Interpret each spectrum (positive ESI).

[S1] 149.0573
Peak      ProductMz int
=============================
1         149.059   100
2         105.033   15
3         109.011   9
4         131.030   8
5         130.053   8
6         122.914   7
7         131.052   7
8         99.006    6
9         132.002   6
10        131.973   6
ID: Tentative composition C7H10NaO2+. A better scan would help confirm this. It comes off at 2.0 min.

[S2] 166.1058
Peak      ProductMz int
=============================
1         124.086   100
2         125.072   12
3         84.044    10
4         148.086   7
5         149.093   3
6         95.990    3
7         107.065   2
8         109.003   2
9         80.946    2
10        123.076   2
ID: Unknown. It comes off at 10.1 min.

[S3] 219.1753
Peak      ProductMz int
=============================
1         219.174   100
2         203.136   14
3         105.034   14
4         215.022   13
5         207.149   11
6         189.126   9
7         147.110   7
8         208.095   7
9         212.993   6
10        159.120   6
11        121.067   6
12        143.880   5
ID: Tentative composition C15H23O+. A better scan would help confirm this. It comes off at 6.0 min.

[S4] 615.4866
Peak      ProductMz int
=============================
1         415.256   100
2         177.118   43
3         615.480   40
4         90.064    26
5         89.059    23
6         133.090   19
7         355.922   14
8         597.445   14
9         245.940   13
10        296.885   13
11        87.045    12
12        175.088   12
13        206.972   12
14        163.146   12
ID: Fragments with one fitting formula: 89.059 C4H9O2+, 87.045 C4H7O2+. Possible markers: 89.059 (polyethylene glycol unit). It comes off at 6.7 min.

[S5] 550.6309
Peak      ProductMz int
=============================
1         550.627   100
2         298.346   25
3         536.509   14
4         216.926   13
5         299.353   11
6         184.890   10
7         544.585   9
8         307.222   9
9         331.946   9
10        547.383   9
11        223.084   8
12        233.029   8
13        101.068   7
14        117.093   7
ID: Tentative composition C38H80N+. It comes off at 9.4 min.

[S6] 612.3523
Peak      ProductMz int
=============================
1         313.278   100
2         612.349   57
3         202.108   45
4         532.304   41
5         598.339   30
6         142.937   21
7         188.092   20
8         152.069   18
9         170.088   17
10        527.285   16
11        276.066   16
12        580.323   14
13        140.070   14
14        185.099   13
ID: Neutral losses: CH4O to 580.323. It comes off at 5.8 min.

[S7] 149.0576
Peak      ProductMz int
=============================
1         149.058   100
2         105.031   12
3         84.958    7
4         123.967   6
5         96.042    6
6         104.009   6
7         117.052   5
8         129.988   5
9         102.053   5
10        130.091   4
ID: Tentative composition C7H10NaO2+. It comes off at 3.3 min.

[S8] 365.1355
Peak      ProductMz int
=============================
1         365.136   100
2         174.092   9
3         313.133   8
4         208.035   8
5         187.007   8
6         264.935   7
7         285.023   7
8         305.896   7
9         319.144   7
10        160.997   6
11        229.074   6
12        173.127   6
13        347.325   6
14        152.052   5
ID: Tentative composition C20H22NaO5+. This ion alone may not settle the call. It comes off at 1.5 min.

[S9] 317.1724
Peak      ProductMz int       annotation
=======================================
1         149.059   100       C9H9O2+
2         150.060   23
3         149.022   15        C6H6NaO3+
4         177.056   14        C10H9O3+
5         263.035   13
6         105.035   11        C7H5O+
7         253.103   11
8         91.056    10
9         139.144   10
10        285.152   10
11        294.934   10
12        315.126   10
13        280.259   10
14        175.040   10
ID: Tentative composition C17H26NaO4+. Estimated probability 0.75. It comes off at 5.0 min.

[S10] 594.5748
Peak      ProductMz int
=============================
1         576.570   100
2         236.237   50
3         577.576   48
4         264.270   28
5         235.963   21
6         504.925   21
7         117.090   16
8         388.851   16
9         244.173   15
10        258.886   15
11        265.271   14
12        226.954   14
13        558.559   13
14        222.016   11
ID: No confident match or formula. It comes off at 9.0 min.

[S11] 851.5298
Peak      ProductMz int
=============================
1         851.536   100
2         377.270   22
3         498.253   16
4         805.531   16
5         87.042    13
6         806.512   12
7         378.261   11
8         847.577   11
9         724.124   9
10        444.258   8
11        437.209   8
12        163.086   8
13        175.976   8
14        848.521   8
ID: Neutral losses: CH3NO to 806.512. It comes off at 6.7 min.

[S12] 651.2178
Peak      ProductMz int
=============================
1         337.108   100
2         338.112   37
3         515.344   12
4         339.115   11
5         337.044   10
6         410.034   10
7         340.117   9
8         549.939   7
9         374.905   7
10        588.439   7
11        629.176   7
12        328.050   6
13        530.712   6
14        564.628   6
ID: [2M+Na]+ of C18H18O5; best candidate, uncertain: Diethylene glycol dibenzoate, O=C(OCCOCCOC(=O)c1ccccc1)c1ccccc1. This ion alone may not settle the call. Estimated probability 0.57. It comes off at 1.8 min.

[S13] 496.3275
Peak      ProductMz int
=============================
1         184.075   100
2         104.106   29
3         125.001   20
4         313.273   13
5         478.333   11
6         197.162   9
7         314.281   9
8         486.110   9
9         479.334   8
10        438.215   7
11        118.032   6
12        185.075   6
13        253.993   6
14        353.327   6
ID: Fragments with one fitting formula: 104.106 C5H14NO+. Possible markers: 104.106 (choline). It comes off at 6.2 min.

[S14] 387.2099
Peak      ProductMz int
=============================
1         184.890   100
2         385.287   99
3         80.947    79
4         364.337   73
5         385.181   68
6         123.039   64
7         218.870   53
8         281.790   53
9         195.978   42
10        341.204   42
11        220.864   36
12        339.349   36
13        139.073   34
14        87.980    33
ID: Neutral losses: CH2O2 to 341.204. It comes off at 9.0 min.

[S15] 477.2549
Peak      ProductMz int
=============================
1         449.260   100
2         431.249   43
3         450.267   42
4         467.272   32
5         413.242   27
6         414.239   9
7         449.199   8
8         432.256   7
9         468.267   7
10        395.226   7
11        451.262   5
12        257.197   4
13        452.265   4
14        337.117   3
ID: Neutral losses: CO to 449.260, CH2O2 to 431.249. It comes off at 5.2 min.

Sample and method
Organism or sample type: Homo sapiens
MS platform: impact
Time: day 18
Material: feces
Extract: ethanol-water (9:1)
Clinical group: healthy
Method: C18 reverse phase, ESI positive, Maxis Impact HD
Data set: Malawi Legume Study
MassIVE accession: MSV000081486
